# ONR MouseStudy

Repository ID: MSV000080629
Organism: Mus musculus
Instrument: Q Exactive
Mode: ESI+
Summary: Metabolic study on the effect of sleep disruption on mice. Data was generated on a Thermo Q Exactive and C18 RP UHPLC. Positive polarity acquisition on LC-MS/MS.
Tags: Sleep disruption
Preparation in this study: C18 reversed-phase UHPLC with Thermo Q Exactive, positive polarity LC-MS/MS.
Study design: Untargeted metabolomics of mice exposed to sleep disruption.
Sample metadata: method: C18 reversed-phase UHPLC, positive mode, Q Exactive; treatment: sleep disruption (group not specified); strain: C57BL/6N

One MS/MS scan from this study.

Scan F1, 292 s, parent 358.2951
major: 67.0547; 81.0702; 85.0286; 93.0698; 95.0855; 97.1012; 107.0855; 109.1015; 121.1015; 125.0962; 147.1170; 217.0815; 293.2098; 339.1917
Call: Composition C20H40NO4+; not identified further. Class: Fatty Acyls. This scan alone may not settle the call. Estimated probability 0.93.
